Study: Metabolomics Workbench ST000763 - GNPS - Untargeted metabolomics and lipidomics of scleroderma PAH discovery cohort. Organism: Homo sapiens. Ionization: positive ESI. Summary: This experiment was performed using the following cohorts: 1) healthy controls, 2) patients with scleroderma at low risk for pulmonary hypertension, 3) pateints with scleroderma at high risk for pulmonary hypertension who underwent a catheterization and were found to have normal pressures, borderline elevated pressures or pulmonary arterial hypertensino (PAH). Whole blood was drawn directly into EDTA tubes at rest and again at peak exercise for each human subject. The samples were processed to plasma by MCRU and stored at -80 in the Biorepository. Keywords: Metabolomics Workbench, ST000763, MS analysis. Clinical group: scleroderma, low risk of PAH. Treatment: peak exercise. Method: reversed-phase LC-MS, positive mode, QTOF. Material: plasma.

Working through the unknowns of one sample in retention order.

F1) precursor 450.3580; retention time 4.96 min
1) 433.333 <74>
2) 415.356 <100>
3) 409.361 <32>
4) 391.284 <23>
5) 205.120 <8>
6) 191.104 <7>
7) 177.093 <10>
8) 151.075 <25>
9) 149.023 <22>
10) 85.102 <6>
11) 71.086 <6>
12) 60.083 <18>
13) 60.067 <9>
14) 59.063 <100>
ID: Losses from the precursor: NH3 to 433.333, C3H9N to 391.284. Small ions: 85.102 C6H13+, 71.086 C5H11+.

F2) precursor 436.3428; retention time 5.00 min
1) 436.340 <100> = C26H46NO4+ (precursor)
2) 419.392 <6>
3) 419.321 <13>
4) 406.231 <3>
5) 391.283 <54> = C24H39O4+ loss of C2H7N
6) 293.166 <2>
7) 279.157 <6>
8) 261.150 <5>
9) 167.035 <11> = C8H7O4+
10) 149.023 <52> = C8H5O3+
11) 88.118 <3>
12) 84.084 <2>
13) 71.089 <4>
14) 57.071 <2>
ID: Ion formula probably C26H46NO4+. A better scan would help confirm this. Estimated probability 0.70.
Candidates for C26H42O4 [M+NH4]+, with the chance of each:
  Dinonyl phthalate, CCCCCCCCCOC(=O)c1ccccc1C(=O)OCCCCCCCCC (14%)
  Octyl decyl phthalate, CCCCCCCCCCOC(=O)c1ccccc1C(=O)OCCCCCCCC (9%)
  1-O-heptyl 2-O-undecyl benzene-1,2-dicarboxylate, CCCCCCCCCCCOC(=O)c1ccccc1C(=O)OCCCCCCC (5%)
  2-octadecoxycarbonylbenzoic acid, CCCCCCCCCCCCCCCCCCOC(=O)c1ccccc1C(=O)O (3%)
  not listed (69%)

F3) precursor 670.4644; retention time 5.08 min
1) 670.469 <82> = C40H64NO7+ (precursor)
2) 653.441 <100> = C40H61O7+ loss of NH3
3) 519.368 <64> = C31H51O6+ loss of C9H13NO
4) 501.359 <22> = C31H49O5+ loss of C9H15NO2
5) 385.296 <42> = C22H41O5+
6) 239.236 <15> = C16H31O+
7) 119.087 <15> = C9H11+
ID: Ion formula probably C40H64NO7+. Estimated probability 0.62.

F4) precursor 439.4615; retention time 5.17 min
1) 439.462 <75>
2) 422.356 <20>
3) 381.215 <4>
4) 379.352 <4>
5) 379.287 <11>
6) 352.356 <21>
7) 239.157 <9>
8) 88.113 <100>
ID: Composition C28H59N2O+; not identified further. A better scan would help confirm this.

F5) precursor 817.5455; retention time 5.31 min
1) 817.546 <100> = C48H73N4O7+ (precursor)
2) 782.509 <11> = C48H68N3O6+ loss of H2O + NH3
3) 772.528 <2> = C47H70N3O6+ loss of CH3NO
4) 758.415 <2>
5) 744.457 <8> = C44H62N3O7+ loss of C4H11N
6) 688.396 <14> = C40H54N3O7+ loss of C8H19N
7) 632.332 <11> = C36H46N3O7+ loss of C12H27N
8) 576.269 <4> = C32H38N3O7+
9) 564.344 <23> = C33H46N3O5+
10) 346.176 <6> = C18H24N3O4+
11) 260.165 <2> = C16H22NO2+
12) 219.174 <39> = C15H23O+
13) 217.159 <5> = C15H21O+
14) 179.108 <2> = C11H15O2+
ID: Likely formula C48H69N3O7 ([M+NH4]+, ion C48H73N4O7+). Estimated probability 0.74.
Candidates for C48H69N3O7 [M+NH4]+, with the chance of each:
  CC(C)(C)c1cc(Cn2c(=O)n(Cc3cc(C(C)(C)C)c(O)c(C(C)(C)C)c3)c(=O)n(C(O)c3cc(C(C)(C)C)c(O)c(C(C)(C)C)c3)c2=O)cc(C(C)(C)C)c1O (in silico) (12%)
  CC(C)(C)c1cc(Cn2c(=O)n(Cc3cc(C(C)(C)C)c(O)c(C(C)(C)C)c3)c(=O)n(Cc3cc(C(C)(C)C)c(O)c(C(C)(C)CO)c3)c2=O)cc(C(C)(C)C)c1O (in silico) (4%)
  not listed (84%)

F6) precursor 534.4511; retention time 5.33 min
1) 534.456 <100> = C33H60NO4+ (precursor)
2) 517.500 <8>
3) 517.413 <8>
4) 493.208 <4>
5) 439.124 <5>
6) 431.388 <1>
7) 431.353 <5> = C28H47O3+ loss of C5H13NO
8) 413.263 <1>
9) 397.053 <4>
10) 262.257 <3>
11) 165.089 <8>
12) 143.154 <3>
13) 106.087 <11> = C4H12NO2+
14) 88.113 <42> = C5H14N+
ID: Ion formula probably C33H60NO4+. A better scan would help confirm this. Estimated probability 0.72.

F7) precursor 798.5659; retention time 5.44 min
1) 798.562 <100> = C44H81NO9P+ (precursor)
2) 754.535 <2> = C42H77NO8P+ loss of C2H4O
3) 739.477 <2>
4) 713.538 <1>
5) 615.488 <1> = C39H68O3P+ loss of C5H13NO6
6) 526.318 <1>
7) 408.313 <1> = C24H42NO4+
8) 391.283 <26> = C24H39O4+
9) 279.160 <1> = C16H23O4+
10) 261.148 <1> = C16H21O3+
11) 184.074 <10> = C5H15NO4P+
12) 167.034 <2> = C8H7O4+
13) 149.023 <5> = C8H5O3+
ID: Tentatively the lipid PC 36:4;O (C44H80NO9P, [M+H]+). A better scan would help confirm this. Estimated probability 0.69.

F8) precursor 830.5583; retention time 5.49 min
1) 830.555 <100> = C44H81NO11P+ (precursor)
2) 812.609 <2>
3) 786.492 <6> = C41H73NO11P+ loss of C3H8
4) 772.520 <1>
5) 752.521 <1> = C42H75NO8P+ loss of C2H6O3
6) 743.538 <3> = C44H73NO8+•
7) 731.537 <7> = C43H73NO8+•
8) 730.539 <6> = C40H77NO8P+ loss of C4H4O3
9) 650.406 <1> = C32H61NO10P+ loss of C12H20O
10) 605.405 <10>
11) 594.373 <1>
12) 558.288 <1>
13) 550.353 <3> = C27H53NO8P+
14) 184.073 <12> = C5H15NO4P+
ID: Ion formula probably C44H81NO11P+. Estimated probability 0.55.

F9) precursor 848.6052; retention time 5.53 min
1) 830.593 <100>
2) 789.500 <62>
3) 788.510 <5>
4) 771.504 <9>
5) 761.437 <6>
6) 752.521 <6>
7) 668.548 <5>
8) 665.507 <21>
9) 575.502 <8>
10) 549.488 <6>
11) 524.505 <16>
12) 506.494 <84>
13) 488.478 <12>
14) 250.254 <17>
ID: Ion formula probably C45H86NO13+. A better scan would help confirm this.

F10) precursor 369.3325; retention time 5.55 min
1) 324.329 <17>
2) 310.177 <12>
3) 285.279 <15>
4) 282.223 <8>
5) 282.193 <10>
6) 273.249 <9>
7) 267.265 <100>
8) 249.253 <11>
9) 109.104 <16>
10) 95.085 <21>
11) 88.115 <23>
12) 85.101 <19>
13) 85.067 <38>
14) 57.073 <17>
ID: Small ions: 95.085 C7H11+, 85.101 C6H13+.

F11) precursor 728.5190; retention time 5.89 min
1) 728.521 <100> = C38H76NNaO8P+ (precursor)
2) 669.445 <13> = C35H67NaO8P+ loss of C3H9N
3) 545.450 <10>
4) 523.469 <3>
5) 184.071 <1>
6) 146.982 <2> = C2H5NaO4P+
ID: Likely formula C38H76NO8P ([M+Na]+, ion C38H76NNaO8P+). Estimated probability 0.75.

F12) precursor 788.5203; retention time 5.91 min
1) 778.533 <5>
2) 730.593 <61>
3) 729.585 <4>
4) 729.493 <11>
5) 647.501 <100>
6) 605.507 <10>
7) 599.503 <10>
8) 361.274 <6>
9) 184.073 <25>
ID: Ion formula probably C45H75NO8P+.

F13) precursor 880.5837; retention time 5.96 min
1) 880.586 <18> = C45H87NO13P+ (precursor)
2) 863.563 <16> = C45H84O13P+ loss of NH3
3) 603.534 <100> = C39H71O4+
ID: Likely formula C45H83O13P ([M+NH4]+, ion C45H87NO13P+). Estimated probability 1.00.

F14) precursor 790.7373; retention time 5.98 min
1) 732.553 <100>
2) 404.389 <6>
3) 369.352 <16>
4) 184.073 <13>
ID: Ion formula probably C54H96NO2+. Some main peaks are unassigned, so the spectrum may be mixed.

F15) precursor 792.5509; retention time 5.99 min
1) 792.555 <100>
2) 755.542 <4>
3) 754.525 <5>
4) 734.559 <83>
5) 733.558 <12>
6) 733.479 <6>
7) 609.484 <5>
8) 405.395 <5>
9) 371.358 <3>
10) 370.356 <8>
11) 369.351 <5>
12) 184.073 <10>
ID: Ion formula probably C43H80NNaO8P+.

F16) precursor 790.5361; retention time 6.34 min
1) 788.041 <3>
2) 649.517 <71>
3) 550.329 <5> = C30H49NO6P+
4) 184.073 <100> = C5H15NO4P+
ID: Ion formula probably C45H77NO8P+. Estimated probability 0.83.

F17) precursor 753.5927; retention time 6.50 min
1) 753.584 <100> = C41H83N2NaO6P+ (precursor)
2) 694.513 <25> = C38H74NNaO6P+ loss of C3H9N
3) 581.536 <2>
4) 570.520 <13>
ID: Tentatively the lipid SM 36:1;O2 (C41H83N2O6P, [M+Na]+). Estimated probability 0.57.

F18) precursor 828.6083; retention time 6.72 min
1) 828.611 <100> = C46H87NO9P+ (precursor)
2) 812.606 <4>
3) 811.607 <5> = C46H86NO8P+•
4) 811.563 <1>
5) 810.596 <5>
6) 808.580 <1>
7) 786.611 <1>
8) 770.602 <11> = C44H85NO7P+ loss of C2H2O2
9) 769.510 <1>
10) 185.078 <1>
11) 184.073 <15> = C5H15NO4P+
ID: Tentatively the lipid PC 38:3;O (C46H86NO9P, [M+H]+). Estimated probability 0.64.

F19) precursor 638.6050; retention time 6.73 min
1) 638.606 <100> = C40H80NO4+ (precursor)
2) 636.573 <1>
3) 621.316 <9>
4) 565.252 <2>
5) 509.200 <1>
6) 509.178 <1>
7) 311.293 <14> = C20H39O2+
8) 283.263 <14> = C18H35O2+
ID: Ion formula probably C40H80NO4+. Estimated probability 0.62.

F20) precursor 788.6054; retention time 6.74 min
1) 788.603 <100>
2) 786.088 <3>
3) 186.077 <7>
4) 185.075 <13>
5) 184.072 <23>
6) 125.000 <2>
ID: Composition C44H85NO8P+; not identified further. The selected precursor is its M+2 isotope peak.

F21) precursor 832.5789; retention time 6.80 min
1) 832.580 <100> = C46H84NNaO8P+ (precursor)
2) 811.601 <5>
3) 810.597 <5>
4) 787.598 <1>
5) 774.599 <3>
6) 773.505 <13> = C43H75NaO8P+ loss of C3H9N
7) 649.513 <12>
8) 627.530 <1>
9) 184.073 <3>
ID: Likely formula C46H84NO8P ([M+Na]+, ion C46H84NNaO8P+). A better scan would help confirm this. Estimated probability 0.74.

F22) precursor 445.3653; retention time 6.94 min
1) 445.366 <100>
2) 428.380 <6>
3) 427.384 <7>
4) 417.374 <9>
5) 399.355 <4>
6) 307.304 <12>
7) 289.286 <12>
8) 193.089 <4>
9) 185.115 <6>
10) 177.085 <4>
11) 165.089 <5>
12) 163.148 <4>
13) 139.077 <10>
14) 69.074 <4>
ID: Ion formula probably C29H49O3+. A better scan would help confirm this.

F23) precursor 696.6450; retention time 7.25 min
1) 696.650 <100> = C43H86NO5+ (precursor)
2) 581.539 <54>
3) 579.535 <5> = C37H71O4+ loss of C6H15NO
4) 311.295 <25> = C20H39O2+
ID: [M]+ of C43H86NO5; a weak lead is 2-hydroxyethyl-methyl-bis(2-octadecanoyloxyethyl)azanium, CCCCCCCCCCCCCCCCCC(=O)OCC[N+](C)(CCO)CCOC(=O)CCCCCCCCCCCCCCCCC or something close to it. Estimated probability 0.51.
Candidates, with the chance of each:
  2-hydroxyethyl-methyl-bis(2-octadecanoyloxyethyl)azanium, CCCCCCCCCCCCCCCCCC(=O)OCC[N+](C)(CCO)CCOC(=O)CCCCCCCCCCCCCCCCC as [M]+ (41%)
  CCCCCCCCCCCCCCCCCC(=O)OCCN(CCCO)CCOC(=O)CCCCCCCCCCCCCCCCC as [M+H]+ (7%)
  not listed (52%)

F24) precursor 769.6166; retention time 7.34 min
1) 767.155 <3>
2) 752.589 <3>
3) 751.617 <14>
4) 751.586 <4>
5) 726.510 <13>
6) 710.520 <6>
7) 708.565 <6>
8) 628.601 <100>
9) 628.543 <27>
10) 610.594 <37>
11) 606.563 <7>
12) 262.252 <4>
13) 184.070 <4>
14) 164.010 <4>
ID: Composition C44H86N2O6P+; not identified further.

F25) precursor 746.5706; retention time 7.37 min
1) 605.549 <100> = C39H73O4+ loss of C2H8NO4P
2) 184.073 <23> = C5H15NO4P+
ID: Composition C41H81NO8P+; not identified further. Estimated probability 1.00.

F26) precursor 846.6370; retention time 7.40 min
1) 846.633 <100> = C50H89NO7P+ (precursor)
2) 788.612 <59> = C48H85O6P+•
3) 787.558 <11>
4) 663.562 <2>
5) 184.073 <7> = C5H15NO4P+
ID: Likely formula C50H88NO7P ([M+H]+, ion C50H89NO7P+). Estimated probability 0.81.

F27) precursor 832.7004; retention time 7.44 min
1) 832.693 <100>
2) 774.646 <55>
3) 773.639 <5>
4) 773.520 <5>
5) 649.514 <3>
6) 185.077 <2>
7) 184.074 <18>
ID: Tentatively the lipid SM 42:1;O3 (C47H95N2O7P, [M+H]+). The selected precursor is its M+1 isotope peak. Estimated probability 0.54.

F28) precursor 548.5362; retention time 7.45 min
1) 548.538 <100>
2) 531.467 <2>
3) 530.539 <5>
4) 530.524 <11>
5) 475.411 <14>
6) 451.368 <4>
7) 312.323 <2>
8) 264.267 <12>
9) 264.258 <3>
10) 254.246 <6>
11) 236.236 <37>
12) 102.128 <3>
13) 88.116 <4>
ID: Ion formula probably C36H70NO2+. A better scan would help confirm this.

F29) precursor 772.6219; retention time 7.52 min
1) 772.617 <100> = C44H87NO7P+ (precursor)
2) 631.566 <17> = C41H75O4+ loss of C3H12NO3P
3) 504.337 <1>
4) 184.073 <15> = C5H15NO4P+
ID: Probably PC O-36:2, C44H86NO7P, as [M+H]+. Estimated probability 0.78.
